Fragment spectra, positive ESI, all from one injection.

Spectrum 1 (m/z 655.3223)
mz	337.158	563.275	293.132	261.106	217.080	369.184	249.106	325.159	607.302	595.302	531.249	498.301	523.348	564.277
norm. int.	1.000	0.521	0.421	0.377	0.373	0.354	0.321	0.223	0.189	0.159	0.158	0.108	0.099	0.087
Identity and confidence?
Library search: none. Formula: undetermined. Precursor loses C2H4O2 to 595.302. Observed at 272 s.

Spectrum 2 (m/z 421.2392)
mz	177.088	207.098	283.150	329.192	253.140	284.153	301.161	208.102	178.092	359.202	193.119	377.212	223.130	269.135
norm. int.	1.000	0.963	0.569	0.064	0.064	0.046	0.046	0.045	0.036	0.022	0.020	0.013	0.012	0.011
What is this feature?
[M+H]+ of C16H32N6O7, probably COCOCN(COC)c1nc(N(COC)COC)nc(N(COC)COC)n1. Class: Organonitrogen compounds. Estimated probability 0.76. Observed at 272 s.
Assigned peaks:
  m/z 177.088 C7H9N6+
  m/z 207.098 C8H11N6O+
  m/z 253.140 C9H21N2O6+
  m/z 301.161 C11H21N6O4+
  m/z 329.192 C13H25N6O4+ (loss of C3H8O3)
Possible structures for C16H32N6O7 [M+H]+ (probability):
  COCOCN(COC)c1nc(N(COC)COC)nc(N(COC)COC)n1 (76%)
  something else (24%)

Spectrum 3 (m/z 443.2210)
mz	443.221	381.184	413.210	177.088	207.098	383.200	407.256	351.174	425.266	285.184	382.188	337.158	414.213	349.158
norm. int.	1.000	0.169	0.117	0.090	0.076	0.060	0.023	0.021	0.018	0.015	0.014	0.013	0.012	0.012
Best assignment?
[M+Na]+ of C16H32N6O7; a weak lead is COCOCN(COC)c1nc(N(COC)COC)nc(N(COC)COC)n1 or something close to it. Estimated probability 0.52. Observed at 272 s.
Assigned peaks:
  m/z 337.158 C12H22N6NaO4+
  m/z 351.174 C13H24N6NaO4+ (loss of C3H8O3)
  m/z 381.184 C14H26N6NaO5+ (loss of C2H6O2)
  m/z 383.200 C14H28N6NaO5+ (loss of C2H4O2)
  m/z 413.210 C15H30N6NaO6+ (loss of CH2O)
  m/z 443.221 C16H32N6NaO7+ precursor
Possible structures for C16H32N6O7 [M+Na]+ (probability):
  COCOCN(COC)c1nc(N(COC)COC)nc(N(COC)COC)n1 (20%)
  COCN(COC)c1nc(N(COC)COC)nc(N(COC)COCCO)n1 (in silico) (4%)
  something else (76%)

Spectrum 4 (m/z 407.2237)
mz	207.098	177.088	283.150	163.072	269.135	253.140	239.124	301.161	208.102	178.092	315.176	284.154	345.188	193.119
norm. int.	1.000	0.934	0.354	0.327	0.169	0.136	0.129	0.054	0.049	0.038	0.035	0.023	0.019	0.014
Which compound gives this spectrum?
C15H31N6O7+; most likely C15H30N6O7 as [M+H]+. No structure assigned. Estimated probability 0.75. Observed at 273 s.
Assigned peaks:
  m/z 163.072 C6H7N6+
  m/z 177.088 C7H9N6+
  m/z 207.098 C8H11N6O+
  m/z 301.161 C11H21N6O4+
Possible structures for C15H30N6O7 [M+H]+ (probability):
  COCOCN(COC)c1nc(N(CO)COC)nc(N(COC)COC)n1 (49%)
  something else (51%)

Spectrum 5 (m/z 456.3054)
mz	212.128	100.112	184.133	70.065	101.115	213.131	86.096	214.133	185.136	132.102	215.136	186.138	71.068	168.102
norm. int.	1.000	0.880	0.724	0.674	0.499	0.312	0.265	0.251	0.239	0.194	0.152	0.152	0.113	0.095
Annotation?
C23H42N3O6+; most likely C23H41N3O6 as [M+H]+. No structure assigned. Class: Carboxylic acids and derivatives. Estimated probability 0.81. Observed at 274 s.
Assigned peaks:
  m/z 70.065 C4H8N+
  m/z 86.096 C5H12N+
  m/z 100.112 C6H14N+
  m/z 132.102 C6H14NO2+
  m/z 168.102 C9H14NO2+
  m/z 184.133 C10H18NO2+
  m/z 212.128 C11H18NO3+

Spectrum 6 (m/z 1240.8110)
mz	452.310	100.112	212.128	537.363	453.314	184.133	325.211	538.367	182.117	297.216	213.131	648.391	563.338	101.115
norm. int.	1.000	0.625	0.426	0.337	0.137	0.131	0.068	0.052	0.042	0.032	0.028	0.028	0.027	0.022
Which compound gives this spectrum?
Tentative composition C60H110N11O16+. Another ion of the same compound would help confirm this. Estimated probability 0.68. Observed at 275 s.
Assigned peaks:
  m/z 100.112 C6H14N+
  m/z 182.117 C10H16NO2+
  m/z 184.133 C10H18NO2+
  m/z 212.128 C11H18NO3+
  m/z 325.211 C17H29N2O4+
  m/z 452.310 C24H42N3O5+

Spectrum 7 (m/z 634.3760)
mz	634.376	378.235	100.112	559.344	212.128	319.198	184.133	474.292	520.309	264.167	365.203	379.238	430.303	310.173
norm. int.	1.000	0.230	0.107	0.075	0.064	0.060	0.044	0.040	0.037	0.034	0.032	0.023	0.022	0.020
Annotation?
C30H53N5NaO8+; most likely C30H53N5O8 as [M+Na]+. No structure assigned. Estimated probability 0.83. Observed at 276 s.
Assigned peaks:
  m/z 100.112 C6H14N+
  m/z 184.133 C10H18NO2+
  m/z 212.128 C11H18NO3+
  m/z 264.167 C12H23N3NaO2+
  m/z 310.173 C13H25N3NaO4+
  m/z 319.198 C16H28N2NaO3+
  m/z 365.203 C17H30N2NaO5+
  m/z 430.303 C23H41N3NaO3+
  m/z 520.309 C24H43N5NaO6+
  m/z 559.344 C28H48N4NaO6+ (loss of C2H5NO2)
  m/z 634.376 C30H53N5NaO8+ precursor

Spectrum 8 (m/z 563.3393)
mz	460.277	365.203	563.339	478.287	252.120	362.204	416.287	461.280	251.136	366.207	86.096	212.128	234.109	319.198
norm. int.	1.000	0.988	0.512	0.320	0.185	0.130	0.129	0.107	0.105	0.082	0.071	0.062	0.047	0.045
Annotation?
C27H48N4NaO7+; most likely C27H48N4O7 as [M+Na]+. No structure assigned. Estimated probability 0.81. Observed at 276 s.
Assigned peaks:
  m/z 86.096 C5H12N+
  m/z 212.128 C11H18NO3+
  m/z 234.109 C11H17NNaO3+
  m/z 251.136 C11H20N2NaO3+
  m/z 252.120 C11H19NNaO4+
  m/z 362.204 C17H29N3NaO4+
  m/z 416.287 C22H39N3NaO3+
  m/z 460.277 C23H39N3NaO5+
  m/z 478.287 C23H41N3NaO6+ (loss of C4H7NO)
  m/z 563.339 C27H48N4NaO7+ precursor

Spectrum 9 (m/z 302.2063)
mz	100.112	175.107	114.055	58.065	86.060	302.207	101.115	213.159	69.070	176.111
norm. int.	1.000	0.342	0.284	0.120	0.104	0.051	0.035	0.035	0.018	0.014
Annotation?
C14H28N3O4+; most likely C14H27N3O4 as [M+H]+. No structure assigned. Estimated probability 0.79. Observed at 276 s.
Assigned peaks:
  m/z 58.065 C3H8N+
  m/z 86.060 C4H8NO+
  m/z 100.112 C6H14N+
  m/z 114.055 C5H8NO2+
  m/z 175.107 C7H15N2O3+
  m/z 302.207 C14H28N3O4+ precursor

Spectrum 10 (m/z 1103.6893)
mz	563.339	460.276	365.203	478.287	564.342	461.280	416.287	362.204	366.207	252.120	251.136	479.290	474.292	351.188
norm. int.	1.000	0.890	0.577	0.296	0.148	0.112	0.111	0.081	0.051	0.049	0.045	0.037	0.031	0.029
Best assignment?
Tentative composition C54H96N8NaO14+. Estimated probability 0.86. Observed at 276 s.

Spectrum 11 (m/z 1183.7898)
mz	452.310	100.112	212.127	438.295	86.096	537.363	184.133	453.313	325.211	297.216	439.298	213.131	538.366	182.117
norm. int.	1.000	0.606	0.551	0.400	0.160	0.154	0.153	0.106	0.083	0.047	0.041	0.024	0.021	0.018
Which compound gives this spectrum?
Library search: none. Formula: undetermined. By mass alone: 100.112 C6H14N+, 86.096 C5H12N+. Possible markers: 86.096 (leucine or isoleucine immonium). Observed at 277 s.

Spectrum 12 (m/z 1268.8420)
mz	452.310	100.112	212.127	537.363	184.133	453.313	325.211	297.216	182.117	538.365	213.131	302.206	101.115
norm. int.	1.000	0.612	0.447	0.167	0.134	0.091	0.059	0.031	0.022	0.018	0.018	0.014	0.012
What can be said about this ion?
C62H114N11O16+; most likely C31H55N5O8 as [2M+NH4]+. No structure assigned. Another ion of the same compound would help confirm this. Estimated probability 0.88. Observed at 277 s.
Assigned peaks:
  m/z 100.112 C6H14N+
  m/z 184.133 C10H18NO2+
  m/z 212.127 C11H18NO3+
  m/z 325.211 C17H29N2O4+
  m/z 452.310 C24H42N3O5+

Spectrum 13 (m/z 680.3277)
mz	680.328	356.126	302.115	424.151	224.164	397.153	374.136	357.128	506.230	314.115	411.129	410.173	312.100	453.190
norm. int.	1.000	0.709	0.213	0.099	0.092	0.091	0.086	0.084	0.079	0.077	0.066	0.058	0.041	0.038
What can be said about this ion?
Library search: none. Formula: undetermined. Observed at 277 s.

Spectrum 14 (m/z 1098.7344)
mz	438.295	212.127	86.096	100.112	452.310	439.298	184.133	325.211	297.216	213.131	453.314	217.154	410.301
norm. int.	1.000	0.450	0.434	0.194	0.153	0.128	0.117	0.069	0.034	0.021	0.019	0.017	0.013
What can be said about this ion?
Tentative composition C54H100N9O14+. Another ion of the same compound would help confirm this. Estimated probability 0.84. Observed at 278 s.
Assigned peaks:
  m/z 86.096 C5H12N+
  m/z 100.112 C6H14N+
  m/z 184.133 C10H18NO2+
  m/z 212.127 C11H18NO3+
  m/z 325.211 C17H29N2O4+
  m/z 438.295 C23H40N3O5+
  m/z 452.310 C24H42N3O5+

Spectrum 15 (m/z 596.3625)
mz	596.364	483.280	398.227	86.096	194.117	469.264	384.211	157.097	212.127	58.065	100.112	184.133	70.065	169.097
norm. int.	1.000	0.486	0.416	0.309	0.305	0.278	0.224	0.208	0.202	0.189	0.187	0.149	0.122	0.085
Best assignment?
[M+H]+ of C29H49N5O8; probably Destruxin F, CCC(C)C1NC(=O)C2CCCN2C(=O)C(CC(C)O)OC(=O)CCNC(=O)C(C)N(C)C(=O)C(C(C)C)N(C)C1=O or a near isomer. Class: Peptidomimetics. Estimated probability 0.78. Observed at 279 s.
Assigned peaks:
  m/z 58.065 C3H8N+
  m/z 70.065 C4H8N+
  m/z 86.096 C5H12N+
  m/z 100.112 C6H14N+
  m/z 157.097 C7H13N2O2+
  m/z 169.097 C8H13N2O2+
  m/z 184.133 C10H18NO2+
  m/z 194.117 C11H16NO2+
  m/z 212.127 C11H18NO3+
  m/z 384.211 C18H30N3O6+
  m/z 398.227 C19H32N3O6+
  m/z 469.264 C22H37N4O7+
  m/z 483.280 C23H39N4O7+
  m/z 596.364 C29H50N5O8+ precursor

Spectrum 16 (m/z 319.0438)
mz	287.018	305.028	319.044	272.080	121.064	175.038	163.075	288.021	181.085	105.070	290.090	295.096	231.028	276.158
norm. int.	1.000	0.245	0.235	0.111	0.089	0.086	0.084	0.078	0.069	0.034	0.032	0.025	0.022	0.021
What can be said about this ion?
[M+H]+ of C15H10O8; a weak lead is Lateropyrone, COC(=O)c1oc(=O)c2c(O)c3c(=O)cc(C)oc3cc2c1O or something close to it. Estimated probability 0.64. Observed at 280 s.
Assigned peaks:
  m/z 175.038 C10H7O3+
  m/z 305.028 C14H9O8+ (loss of CH2)
  m/z 319.044 C15H11O8+ precursor
Possible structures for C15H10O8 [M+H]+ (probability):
  Lateropyrone, COC(=O)c1oc(=O)c2c(O)c3c(=O)cc(C)oc3cc2c1O (42%)
  COC(=O)c1c(C)c2c(=O)cc(O)c3c(O)oc(O)c(c1=O)c32 (15%)
  something else (43%)

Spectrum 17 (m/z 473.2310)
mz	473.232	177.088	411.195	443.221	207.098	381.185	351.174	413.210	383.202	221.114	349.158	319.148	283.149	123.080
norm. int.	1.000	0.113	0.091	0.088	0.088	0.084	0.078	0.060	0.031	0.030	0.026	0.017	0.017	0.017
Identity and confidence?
Tentative composition C17H34N6NaO8+. Estimated probability 0.67. Observed at 281 s.
Assigned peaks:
  m/z 123.080 C8H11O+
  m/z 381.185 C14H26N6NaO5+ (loss of C3H8O3)
  m/z 411.195 C15H28N6NaO6+ (loss of C2H6O2)
  m/z 413.210 C15H30N6NaO6+ (loss of C2H4O2)
  m/z 443.221 C16H32N6NaO7+ (loss of CH2O)
  m/z 473.232 C17H34N6NaO8+ precursor

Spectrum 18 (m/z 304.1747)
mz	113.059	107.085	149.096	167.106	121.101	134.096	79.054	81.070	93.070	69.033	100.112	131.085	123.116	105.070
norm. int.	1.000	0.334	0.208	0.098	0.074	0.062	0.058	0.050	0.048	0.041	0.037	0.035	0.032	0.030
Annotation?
[M+NH4]+ of C14H22O6, probably C=C(C)C(=O)OCCOCCOCCOC(=O)C(=C)C. Estimated probability 0.71. Observed at 282 s.
Assigned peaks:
  m/z 69.033 C4H5O+ from *C(=O)C(=C)C
  m/z 79.054 C6H7+
  m/z 81.070 C6H9+
  m/z 93.070 C7H9+
  m/z 107.085 C8H11+
  m/z 113.059 C6H9O2+ from *CCOC(=O)C(=C)C
  m/z 121.101 C9H13+
  m/z 149.096 C10H13O+
  m/z 167.106 C10H15O2+
Possible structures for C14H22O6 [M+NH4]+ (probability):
  C=C(C)C(=O)OCCOCCOCCOC(=O)C(=C)C (71%)
  something else (29%)

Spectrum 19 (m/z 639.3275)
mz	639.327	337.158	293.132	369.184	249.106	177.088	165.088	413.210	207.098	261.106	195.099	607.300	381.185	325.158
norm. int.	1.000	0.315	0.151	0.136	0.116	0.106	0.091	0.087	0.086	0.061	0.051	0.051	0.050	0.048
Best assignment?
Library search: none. Formula: undetermined. Precursor loses CH4O to 607.300. Observed at 284 s.

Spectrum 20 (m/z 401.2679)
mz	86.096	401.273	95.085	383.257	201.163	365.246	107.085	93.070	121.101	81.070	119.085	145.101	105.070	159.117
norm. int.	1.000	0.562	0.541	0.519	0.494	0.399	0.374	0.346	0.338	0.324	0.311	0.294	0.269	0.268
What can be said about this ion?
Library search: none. Formula: undetermined. Precursor loses H2O to 383.257, 2 H2O to 365.246. By mass alone: 159.117 C12H15+, 145.101 C11H13+, 121.101 C9H13+, 119.085 C9H11+, 107.085 C8H11+, 105.070 C8H9+, 95.085 C7H11+, 93.070 C7H9+, 86.096 C5H12N+, 81.070 C6H9+. Possible markers: 86.096 (leucine or isoleucine immonium). Observed at 284 s.

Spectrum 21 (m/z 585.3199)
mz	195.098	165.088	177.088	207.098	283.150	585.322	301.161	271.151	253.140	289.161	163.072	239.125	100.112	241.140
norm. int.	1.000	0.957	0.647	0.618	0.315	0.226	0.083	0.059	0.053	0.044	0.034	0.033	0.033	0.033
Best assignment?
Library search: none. Formula: undetermined. Observed at 284 s.

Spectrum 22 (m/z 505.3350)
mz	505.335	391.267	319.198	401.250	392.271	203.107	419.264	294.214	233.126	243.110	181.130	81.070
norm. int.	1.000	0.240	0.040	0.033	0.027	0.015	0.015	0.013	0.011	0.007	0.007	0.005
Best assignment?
Tentative composition C25H46N4NaO5+. Estimated probability 0.56. Observed at 285 s.
Assigned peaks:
  m/z 203.107 C13H15O2+
  m/z 233.126 C11H18N2NaO2+
  m/z 294.214 C14H29N3NaO2+
  m/z 391.267 C19H36N4NaO3+
  m/z 401.250 C20H34N4NaO3+
  m/z 505.335 C25H46N4NaO5+ precursor

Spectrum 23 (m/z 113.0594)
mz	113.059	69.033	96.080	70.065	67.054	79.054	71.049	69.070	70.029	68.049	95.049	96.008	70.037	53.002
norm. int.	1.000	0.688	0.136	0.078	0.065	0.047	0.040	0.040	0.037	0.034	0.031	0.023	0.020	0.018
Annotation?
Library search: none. Formula: undetermined. By mass alone: 79.054 C6H7+, 71.049 C4H7O+, 70.029 C3H4NO+, 69.070 C5H9+, 69.033 C4H5O+, 68.049 C4H6N+, 67.054 C5H7+. Observed at 285 s.

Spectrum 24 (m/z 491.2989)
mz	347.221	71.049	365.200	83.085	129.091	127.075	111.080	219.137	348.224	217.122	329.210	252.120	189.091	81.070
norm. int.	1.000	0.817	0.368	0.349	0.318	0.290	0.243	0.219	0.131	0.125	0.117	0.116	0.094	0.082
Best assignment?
Tentative composition C28H43O7+. Estimated probability 0.81. Observed at 287 s.
Assigned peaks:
  m/z 71.049 C4H7O+
  m/z 81.070 C6H9+
  m/z 83.085 C6H11+
  m/z 111.080 C7H11O+
  m/z 127.075 C7H11O2+
  m/z 129.091 C7H13O2+
  m/z 189.091 C12H13O2+
  m/z 217.122 C14H17O2+
  m/z 219.137 C14H19O2+
  m/z 329.210 C21H29O3+
  m/z 347.221 C21H31O4+

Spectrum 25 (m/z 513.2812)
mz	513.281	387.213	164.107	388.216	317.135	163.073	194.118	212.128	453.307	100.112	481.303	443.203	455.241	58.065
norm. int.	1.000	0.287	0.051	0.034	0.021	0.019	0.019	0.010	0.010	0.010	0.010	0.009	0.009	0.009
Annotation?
Tentative composition C28H42NaO7+. Estimated probability 0.57. Observed at 287 s.
Assigned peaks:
  m/z 163.073 C8H12NaO2+
  m/z 317.135 C16H22NaO5+
  m/z 387.213 C21H32NaO5+
  m/z 513.281 C28H42NaO7+ precursor

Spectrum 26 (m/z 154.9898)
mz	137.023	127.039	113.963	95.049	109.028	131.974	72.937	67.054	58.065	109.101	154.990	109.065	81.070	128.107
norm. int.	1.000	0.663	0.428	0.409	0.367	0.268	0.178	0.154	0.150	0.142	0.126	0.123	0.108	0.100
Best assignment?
Probably not a sample metabolite as such: iron adduct ion, FeC4H7N2O+. This scan alone may not settle the call. Estimated probability 0.91. Observed at 287 s.

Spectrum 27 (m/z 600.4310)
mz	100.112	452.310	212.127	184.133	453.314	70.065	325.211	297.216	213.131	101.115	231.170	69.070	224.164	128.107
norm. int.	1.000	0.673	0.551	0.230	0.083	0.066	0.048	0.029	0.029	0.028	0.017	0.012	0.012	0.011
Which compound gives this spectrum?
C30H58N5O7+; most likely C30H54N4O7 as [M+NH4]+. No structure assigned. Class: Carboxylic acids and derivatives. Estimated probability 0.89. Observed at 288 s.
Assigned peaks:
  m/z 70.065 C4H8N+
  m/z 100.112 C6H14N+
  m/z 184.133 C10H18NO2+
  m/z 212.127 C11H18NO3+
  m/z 325.211 C17H29N2O4+
  m/z 452.310 C24H42N3O5+

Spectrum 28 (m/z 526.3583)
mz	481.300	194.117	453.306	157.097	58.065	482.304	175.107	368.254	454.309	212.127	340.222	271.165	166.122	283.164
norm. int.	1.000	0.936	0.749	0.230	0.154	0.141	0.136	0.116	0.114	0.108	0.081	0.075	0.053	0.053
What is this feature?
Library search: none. Formula candidates: C26H48N5O6+ (score 0.15, explains 91%). Precursor loses C2H7N to 481.300. By mass alone: 166.122 C10H16NO+, 157.097 C7H13N2O2+, 58.065 C3H8N+. Observed at 289 s.

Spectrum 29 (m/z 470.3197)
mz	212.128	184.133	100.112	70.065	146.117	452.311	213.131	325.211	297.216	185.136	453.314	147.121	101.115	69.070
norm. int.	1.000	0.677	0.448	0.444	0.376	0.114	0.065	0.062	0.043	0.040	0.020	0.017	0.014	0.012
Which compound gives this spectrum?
C24H44N3O6+; most likely C24H43N3O6 as [M+H]+. No structure assigned. Estimated probability 0.81. Observed at 289 s.
Assigned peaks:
  m/z 70.065 C4H8N+
  m/z 100.112 C6H14N+
  m/z 146.117 C7H16NO2+
  m/z 184.133 C10H18NO2+
  m/z 212.128 C11H18NO3+
  m/z 297.216 C16H29N2O3+
  m/z 325.211 C17H29N2O4+
  m/z 452.311 C24H42N3O5+ (loss of H2O)

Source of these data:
Organism: Alternaria
Mass spectrometer: Q Exactive
Preparation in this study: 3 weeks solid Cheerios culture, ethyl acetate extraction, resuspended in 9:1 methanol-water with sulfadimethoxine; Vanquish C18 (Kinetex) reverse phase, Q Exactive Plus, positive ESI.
Extract: ethyl acetate
Method: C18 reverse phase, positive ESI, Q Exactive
Material: fungal culture extract
Time: 3 weeks
Project: Chemical and Genetic Fungal Diversity
